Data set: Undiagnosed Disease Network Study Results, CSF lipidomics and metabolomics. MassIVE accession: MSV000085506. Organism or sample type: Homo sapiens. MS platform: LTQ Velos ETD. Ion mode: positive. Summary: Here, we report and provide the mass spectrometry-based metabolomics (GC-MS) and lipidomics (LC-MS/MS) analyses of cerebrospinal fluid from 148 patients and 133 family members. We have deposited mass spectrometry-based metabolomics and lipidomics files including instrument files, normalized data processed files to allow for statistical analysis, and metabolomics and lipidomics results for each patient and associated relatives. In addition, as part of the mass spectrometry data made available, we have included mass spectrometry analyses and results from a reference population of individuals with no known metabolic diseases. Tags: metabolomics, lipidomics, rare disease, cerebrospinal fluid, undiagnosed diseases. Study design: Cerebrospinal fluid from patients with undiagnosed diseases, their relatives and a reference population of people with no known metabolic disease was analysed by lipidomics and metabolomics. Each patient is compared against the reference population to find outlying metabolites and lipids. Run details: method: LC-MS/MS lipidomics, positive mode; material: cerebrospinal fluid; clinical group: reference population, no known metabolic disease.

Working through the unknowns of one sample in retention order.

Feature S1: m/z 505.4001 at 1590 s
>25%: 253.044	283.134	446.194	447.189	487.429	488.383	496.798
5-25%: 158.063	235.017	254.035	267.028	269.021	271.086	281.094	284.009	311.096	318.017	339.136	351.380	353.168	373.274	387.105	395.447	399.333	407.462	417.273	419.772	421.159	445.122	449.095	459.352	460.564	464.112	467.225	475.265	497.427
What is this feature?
Best ion formula, uncertain: C30H53N2O4+. A better scan would help confirm this.

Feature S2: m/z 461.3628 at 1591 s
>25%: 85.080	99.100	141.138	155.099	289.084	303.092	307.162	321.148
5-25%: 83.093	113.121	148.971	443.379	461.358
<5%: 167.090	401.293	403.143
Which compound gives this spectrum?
Best ion formula, uncertain: C29H49O4+. A better scan would help confirm this. Much of the strong signal is not assigned to this ion.

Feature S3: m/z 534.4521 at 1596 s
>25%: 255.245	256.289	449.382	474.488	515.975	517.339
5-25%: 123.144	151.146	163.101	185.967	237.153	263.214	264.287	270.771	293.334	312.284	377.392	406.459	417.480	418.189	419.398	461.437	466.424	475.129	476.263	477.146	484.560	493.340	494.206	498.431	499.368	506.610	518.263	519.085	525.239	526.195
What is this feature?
Best ion formula, uncertain: C33H60NO4+.

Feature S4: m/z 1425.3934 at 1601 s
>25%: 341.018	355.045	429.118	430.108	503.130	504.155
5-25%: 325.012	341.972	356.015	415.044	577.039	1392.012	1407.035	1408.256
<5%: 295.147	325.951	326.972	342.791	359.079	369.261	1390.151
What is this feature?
Reads as siloxane background ion. A better scan would help confirm this. Estimated probability 0.93.

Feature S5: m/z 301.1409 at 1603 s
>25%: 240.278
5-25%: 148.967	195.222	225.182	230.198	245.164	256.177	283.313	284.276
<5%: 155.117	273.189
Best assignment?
Best ion formula, uncertain: C16H22NaO4+. A better scan would help confirm this.

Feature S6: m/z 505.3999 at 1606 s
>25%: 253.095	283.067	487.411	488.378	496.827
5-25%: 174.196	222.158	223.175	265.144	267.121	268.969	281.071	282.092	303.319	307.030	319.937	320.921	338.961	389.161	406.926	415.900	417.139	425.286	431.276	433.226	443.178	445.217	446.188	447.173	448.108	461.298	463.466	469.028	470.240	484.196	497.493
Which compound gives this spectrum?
Best ion formula, uncertain: C30H53N2O4+. A better scan would help confirm this.

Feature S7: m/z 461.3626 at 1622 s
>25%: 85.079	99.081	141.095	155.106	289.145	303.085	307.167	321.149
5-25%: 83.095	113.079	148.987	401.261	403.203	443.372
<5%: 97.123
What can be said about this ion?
Best ion formula, uncertain: C29H49O4+. Another ion of the same compound would help confirm this. Much of the strong signal is not assigned to this ion.

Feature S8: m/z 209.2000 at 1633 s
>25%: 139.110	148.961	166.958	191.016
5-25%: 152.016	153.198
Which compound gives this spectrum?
Reads as siloxane background ion. A better scan would help confirm this. Estimated probability 0.88.

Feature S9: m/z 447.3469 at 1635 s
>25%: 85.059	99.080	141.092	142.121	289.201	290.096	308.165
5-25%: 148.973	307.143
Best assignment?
Best ion formula, uncertain: C28H47O4+. Much of the strong signal is not assigned to this ion.

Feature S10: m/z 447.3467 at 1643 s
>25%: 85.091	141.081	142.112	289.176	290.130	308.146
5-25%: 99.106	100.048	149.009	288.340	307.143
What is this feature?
Best ion formula, uncertain: C28H47O4+. A better scan would help confirm this. Much of the strong signal is not assigned to this ion.

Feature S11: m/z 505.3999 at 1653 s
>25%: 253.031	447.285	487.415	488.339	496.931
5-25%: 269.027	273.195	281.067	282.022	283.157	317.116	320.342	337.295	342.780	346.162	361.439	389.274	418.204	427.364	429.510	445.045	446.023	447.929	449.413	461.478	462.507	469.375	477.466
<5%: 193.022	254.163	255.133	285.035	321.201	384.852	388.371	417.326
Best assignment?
Best ion formula, uncertain: C30H53N2O4+. A better scan would help confirm this.

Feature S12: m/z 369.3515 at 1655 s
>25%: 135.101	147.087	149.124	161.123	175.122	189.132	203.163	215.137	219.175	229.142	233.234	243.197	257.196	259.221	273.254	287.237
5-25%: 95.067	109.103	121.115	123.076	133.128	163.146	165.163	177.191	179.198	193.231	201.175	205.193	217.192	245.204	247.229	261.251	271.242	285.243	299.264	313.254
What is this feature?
Composition C27H45+; not identified further. A better scan would help confirm this. Much of the strong signal is not assigned to this ion.

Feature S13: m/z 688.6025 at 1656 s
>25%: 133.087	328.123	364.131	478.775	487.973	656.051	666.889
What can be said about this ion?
Best ion formula, uncertain: C47H78NO2+. A better scan would help confirm this.

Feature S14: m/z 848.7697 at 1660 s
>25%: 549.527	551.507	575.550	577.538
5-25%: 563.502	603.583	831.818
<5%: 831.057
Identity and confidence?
Best ion formula, uncertain: C53H102NO6+. A better scan would help confirm this.

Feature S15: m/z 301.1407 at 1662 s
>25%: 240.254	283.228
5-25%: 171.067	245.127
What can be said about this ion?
Best ion formula, uncertain: C16H22NaO4+. A better scan would help confirm this.

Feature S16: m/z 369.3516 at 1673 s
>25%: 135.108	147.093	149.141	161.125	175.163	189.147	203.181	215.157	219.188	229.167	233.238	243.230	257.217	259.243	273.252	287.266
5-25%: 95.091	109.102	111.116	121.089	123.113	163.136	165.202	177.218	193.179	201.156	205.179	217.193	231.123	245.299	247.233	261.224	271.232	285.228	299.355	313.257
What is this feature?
Composition C27H45+; not identified further. A better scan would help confirm this. Much of the strong signal is not assigned to this ion.
